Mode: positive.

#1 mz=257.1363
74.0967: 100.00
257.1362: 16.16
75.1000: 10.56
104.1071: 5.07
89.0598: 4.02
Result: Low-mass fragments fit 104.1071 C5H14NO+, 74.0967 C4H12N+. No confident formula. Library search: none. Retention time: 174 s.

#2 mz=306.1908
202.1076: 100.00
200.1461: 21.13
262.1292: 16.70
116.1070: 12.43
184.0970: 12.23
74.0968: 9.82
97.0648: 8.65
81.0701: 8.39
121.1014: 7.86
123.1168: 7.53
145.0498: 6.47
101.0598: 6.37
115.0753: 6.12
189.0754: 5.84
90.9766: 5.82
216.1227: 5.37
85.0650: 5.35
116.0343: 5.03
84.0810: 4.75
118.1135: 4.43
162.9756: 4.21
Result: Ion formula probably C14H28NO6+. This scan alone may not settle the call. Estimated probability 0.79. Retention time: 77 s.
Assigned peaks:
  262.1292 = C11H20NO6+
  216.1227 = C10H18NO4+
  202.1076 = C9H16NO4+
  189.0754 = C8H13O5+
  145.0498 = C6H9O4+
  123.1168 = C9H15+
  121.1014 = C9H13+
  116.1070 = C6H14NO+
  116.0343 = C4H6NO3+
  115.0753 = C6H11O2+
  101.0598 = C5H9O2+
  97.0648 = C6H9O+
  85.0650 = C5H9O+
  84.0810 = C5H10N+
  81.0701 = C6H9+
  74.0968 = C4H12N+

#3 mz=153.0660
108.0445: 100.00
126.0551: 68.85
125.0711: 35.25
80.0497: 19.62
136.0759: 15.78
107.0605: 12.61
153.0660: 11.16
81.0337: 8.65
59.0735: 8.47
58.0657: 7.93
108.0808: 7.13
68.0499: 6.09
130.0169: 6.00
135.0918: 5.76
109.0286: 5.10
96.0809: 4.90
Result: C7H9N2O2+; most likely C7H8N2O2 as [M+H]+. No structure assigned. Estimated probability 0.85. Retention time: 44 s.
Assigned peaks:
  153.0660 = precursor
  126.0551 = C6H8NO2+
  125.0711 = C6H9N2O+
  109.0286 = C6H5O2+
  108.0445 = C6H6NO+
  107.0605 = C6H7N2+
  81.0337 = C5H5O+
  80.0497 = C5H6N+
  68.0499 = C4H6N+

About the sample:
Organism or sample type: Homo sapiens
MS platform: Q Exactive
Material: human milk
Tags: Human milk, Breastmilk
